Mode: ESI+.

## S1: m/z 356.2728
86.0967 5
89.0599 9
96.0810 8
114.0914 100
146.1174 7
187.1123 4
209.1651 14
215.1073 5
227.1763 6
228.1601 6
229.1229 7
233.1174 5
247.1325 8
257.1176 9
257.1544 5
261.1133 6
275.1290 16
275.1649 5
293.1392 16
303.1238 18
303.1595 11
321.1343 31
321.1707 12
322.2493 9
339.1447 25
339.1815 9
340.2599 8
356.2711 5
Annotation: Low-mass fragments fit 146.1174 C7H16NO2+, 114.0914 C6H12NO+, 96.0810 C6H10N+, 89.0599 C4H9O2+. Observed at 5.3 min.

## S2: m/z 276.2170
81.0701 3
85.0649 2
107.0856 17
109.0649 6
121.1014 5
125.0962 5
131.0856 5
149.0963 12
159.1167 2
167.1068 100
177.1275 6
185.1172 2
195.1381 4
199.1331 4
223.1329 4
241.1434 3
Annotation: Tentative composition C14H30NO4+. Much of the strong signal is not assigned to this ion. Observed at 6.0 min.

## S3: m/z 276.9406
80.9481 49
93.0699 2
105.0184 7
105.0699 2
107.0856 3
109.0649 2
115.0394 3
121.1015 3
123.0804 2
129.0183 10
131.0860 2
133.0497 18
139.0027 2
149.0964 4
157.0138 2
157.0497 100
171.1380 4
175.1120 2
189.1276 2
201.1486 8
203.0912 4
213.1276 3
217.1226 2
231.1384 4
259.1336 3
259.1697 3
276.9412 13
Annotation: No confident match or formula. Observed at 7.3 min.

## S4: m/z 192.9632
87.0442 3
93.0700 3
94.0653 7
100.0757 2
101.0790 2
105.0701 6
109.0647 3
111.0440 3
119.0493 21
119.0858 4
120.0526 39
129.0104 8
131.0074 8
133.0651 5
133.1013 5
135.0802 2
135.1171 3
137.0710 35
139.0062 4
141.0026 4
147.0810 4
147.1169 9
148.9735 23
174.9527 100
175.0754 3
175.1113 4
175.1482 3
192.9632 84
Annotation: Neutral losses: H2O to 174.9527, CO2 to 148.9735. Observed at 7.6 min.

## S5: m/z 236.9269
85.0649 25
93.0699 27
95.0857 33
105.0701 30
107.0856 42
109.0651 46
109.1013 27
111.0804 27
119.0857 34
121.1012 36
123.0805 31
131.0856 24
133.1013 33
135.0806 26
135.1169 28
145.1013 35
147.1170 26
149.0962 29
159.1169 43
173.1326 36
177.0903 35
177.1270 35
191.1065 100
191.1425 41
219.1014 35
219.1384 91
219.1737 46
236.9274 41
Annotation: No confident match or formula. Observed at 7.7 min.

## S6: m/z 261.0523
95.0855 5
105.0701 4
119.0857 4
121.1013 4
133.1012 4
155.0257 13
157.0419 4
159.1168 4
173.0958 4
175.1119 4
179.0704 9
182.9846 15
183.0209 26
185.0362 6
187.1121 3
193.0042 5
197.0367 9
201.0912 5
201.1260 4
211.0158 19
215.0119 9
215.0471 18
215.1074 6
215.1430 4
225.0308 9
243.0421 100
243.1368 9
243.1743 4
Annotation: Neutral losses: H2O to 243.0421, CH2O2 to 215.0471. C11H14ClO5+; most likely C11H13ClO5 as [M+H]+. No structure assigned. Observed at 7.9 min.

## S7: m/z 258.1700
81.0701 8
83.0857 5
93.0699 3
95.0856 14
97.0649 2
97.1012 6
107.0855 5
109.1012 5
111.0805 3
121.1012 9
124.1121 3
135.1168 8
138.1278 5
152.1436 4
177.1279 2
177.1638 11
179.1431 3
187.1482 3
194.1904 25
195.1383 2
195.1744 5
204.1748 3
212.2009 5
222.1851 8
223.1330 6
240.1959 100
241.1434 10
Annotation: Fragment formulas: 241.1434 C13H21O4+, 135.1168 C10H15+, 121.1012 C9H13+, 97.1012 C7H13+, 95.0856 C7H11+, 81.0701 C6H9+. Tentative composition C13H24NO4+. Much of the strong signal is not assigned to this ion. Observed at 8.2 min.

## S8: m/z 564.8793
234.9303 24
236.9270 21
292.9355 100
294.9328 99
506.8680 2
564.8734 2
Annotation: Likely inorganic or metal-containing ion. Observed at 8.2 min.

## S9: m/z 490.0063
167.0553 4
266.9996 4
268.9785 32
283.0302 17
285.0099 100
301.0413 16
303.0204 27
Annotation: Likely siloxane background ion. Observed at 8.3 min.

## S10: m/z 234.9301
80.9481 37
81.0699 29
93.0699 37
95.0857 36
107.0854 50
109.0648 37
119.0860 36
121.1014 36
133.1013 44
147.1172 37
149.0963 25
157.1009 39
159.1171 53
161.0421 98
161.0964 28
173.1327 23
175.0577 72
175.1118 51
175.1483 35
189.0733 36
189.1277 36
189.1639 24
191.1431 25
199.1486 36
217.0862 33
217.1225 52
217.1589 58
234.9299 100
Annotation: No confident match or formula. Observed at 8.4 min.

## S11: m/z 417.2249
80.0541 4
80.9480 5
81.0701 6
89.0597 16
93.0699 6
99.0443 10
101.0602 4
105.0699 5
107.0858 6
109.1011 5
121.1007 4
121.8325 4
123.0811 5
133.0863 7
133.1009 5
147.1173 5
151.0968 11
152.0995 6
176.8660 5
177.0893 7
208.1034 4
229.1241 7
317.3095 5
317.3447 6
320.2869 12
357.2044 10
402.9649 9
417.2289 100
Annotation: Neutral losses: C2H4O2 to 357.2044. Low-mass fragments fit 151.0968 C6H15O4+, 133.1009 C10H13+, 133.0863 C6H13O3+, 107.0858 C8H11+, 99.0443 C5H7O2+, 93.0699 C7H9+, 89.0597 C4H9O2+, 81.0701 C6H9+. Observed at 8.5 min.

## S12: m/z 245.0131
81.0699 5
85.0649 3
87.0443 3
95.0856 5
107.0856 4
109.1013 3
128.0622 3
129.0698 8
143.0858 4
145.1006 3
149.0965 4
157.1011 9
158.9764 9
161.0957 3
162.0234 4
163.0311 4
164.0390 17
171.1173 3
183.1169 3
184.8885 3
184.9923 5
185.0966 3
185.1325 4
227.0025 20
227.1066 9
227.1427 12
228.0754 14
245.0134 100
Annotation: Neutral losses: H2O to 227.0025, C2H4O2 to 184.9923. Fragments: 227.0025 C11H9Cl2O+, 184.9923 C9H7Cl2+, 158.9764 C7H5Cl2+, 129.0698 C10H9+, 95.0856 C7H11+, 81.0699 C6H9+. C11H11Cl2O2+; most likely C11H10Cl2O2 as [M+H]+. No structure assigned. Observed at 9.1 min.

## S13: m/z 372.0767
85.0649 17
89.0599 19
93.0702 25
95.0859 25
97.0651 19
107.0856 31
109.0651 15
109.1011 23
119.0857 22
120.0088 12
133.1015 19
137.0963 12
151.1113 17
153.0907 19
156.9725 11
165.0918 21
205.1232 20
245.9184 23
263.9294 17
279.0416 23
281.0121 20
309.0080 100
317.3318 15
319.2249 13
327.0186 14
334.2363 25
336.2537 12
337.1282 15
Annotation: Neutral losses: C2H7N to 327.0186. Main product ions: 309.0080 C15H11Cl2O3+, 107.0856 C8H11+, 95.0859 C7H11+, 93.0702 C7H9+. Tentative composition C17H20Cl2NO4+. Observed at 9.3 min.
Possible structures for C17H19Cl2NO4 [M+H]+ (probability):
  CC1(C)CC2(CCO1)OC(=O)CC2C(=O)Nc1ccc(Cl)c(Cl)c1 0.18
  CC1(C)CC2(CCO1)OC(=O)CC2C(=O)Nc1c(Cl)cccc1Cl 0.07
  something else 0.75

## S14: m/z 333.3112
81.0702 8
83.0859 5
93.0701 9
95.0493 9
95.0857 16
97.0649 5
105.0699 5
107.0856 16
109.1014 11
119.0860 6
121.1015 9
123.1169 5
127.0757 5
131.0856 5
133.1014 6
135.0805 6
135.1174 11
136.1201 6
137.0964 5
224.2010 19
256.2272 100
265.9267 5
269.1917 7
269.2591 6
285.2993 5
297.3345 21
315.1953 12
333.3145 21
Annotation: Tentative composition C18H41N2O3+. This ion alone may not settle the call. Observed at 9.9 min.

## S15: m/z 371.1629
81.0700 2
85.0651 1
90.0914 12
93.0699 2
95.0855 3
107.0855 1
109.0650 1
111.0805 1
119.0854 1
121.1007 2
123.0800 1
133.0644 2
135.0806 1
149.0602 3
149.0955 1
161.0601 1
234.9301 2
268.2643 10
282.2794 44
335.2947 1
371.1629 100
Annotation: Low-mass fragments fit 95.0855 C7H11+, 90.0914 C4H12NO+. Observed at 9.9 min.

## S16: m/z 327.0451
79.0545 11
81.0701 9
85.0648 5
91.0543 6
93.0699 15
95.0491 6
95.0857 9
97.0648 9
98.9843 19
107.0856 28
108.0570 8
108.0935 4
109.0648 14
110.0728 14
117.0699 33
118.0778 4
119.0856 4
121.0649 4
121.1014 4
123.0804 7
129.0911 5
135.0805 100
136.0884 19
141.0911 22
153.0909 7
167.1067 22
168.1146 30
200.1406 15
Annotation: Low-mass fragments fit 117.0699 C9H9+, 109.0648 C7H9O+, 107.0856 C8H11+, 97.0648 C6H9O+, 95.0857 C7H11+, 93.0699 C7H9+, 81.0701 C6H9+, 79.0545 C6H7+. Formula candidates: C15H16ClO4S+ (95% of fragment height). Observed at 10.0 min.

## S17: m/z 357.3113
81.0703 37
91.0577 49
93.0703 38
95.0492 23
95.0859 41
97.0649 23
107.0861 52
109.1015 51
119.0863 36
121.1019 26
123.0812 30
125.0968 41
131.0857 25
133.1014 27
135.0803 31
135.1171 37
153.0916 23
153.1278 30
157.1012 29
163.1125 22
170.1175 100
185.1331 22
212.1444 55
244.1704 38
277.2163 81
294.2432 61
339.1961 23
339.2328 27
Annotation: Tentative composition C20H41N2O3+. The call may need more than this one scan. Observed at 10.1 min.
Possible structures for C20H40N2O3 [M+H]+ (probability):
  carboxymethyl-dimethyl-[3-(tridecanoylamino)propyl]azanium, CCCCCCCCCCCCC(=O)NCCC[N+](C)(C)CC(=O)[O-] 0.21
  2,5-diaminopentanoic acid pentadecanoic acid, CCCCCCCCCCCCCCC(=O)NC(CCCN)C(=O)O 0.14
  something else 0.65

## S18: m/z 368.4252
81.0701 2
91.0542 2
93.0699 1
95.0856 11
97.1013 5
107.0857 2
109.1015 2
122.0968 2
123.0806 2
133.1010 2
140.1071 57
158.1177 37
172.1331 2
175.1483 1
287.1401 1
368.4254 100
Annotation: Low-mass fragments fit 158.1177 C8H16NO2+, 140.1071 C8H14NO+, 97.1013 C7H13+, 95.0856 C7H11+. Observed at 10.1 min.

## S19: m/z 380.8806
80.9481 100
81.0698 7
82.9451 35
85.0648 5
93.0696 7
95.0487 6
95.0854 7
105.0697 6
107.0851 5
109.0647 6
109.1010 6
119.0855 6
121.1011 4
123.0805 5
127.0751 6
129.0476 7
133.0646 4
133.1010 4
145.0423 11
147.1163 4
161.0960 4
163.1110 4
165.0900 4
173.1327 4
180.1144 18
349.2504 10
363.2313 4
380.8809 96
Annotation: Low-mass fragments fit 127.0751 C7H11O2+, 119.0855 C9H11+, 109.1010 C8H13+, 105.0697 C8H9+, 95.0854 C7H11+, 95.0487 C6H7O+, 93.0696 C7H9+, 81.0698 C6H9+. Observed at 10.2 min.

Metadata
Source given for the study: environmental samples
MS platform: Q Exactive
Study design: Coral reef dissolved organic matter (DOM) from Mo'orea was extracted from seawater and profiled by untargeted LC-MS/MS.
Material: seawater DOM (PPL extract)
Method: Q Exactive LC-MS/MS, PPL extract
Setting: coral reef, Mo'orea
Title: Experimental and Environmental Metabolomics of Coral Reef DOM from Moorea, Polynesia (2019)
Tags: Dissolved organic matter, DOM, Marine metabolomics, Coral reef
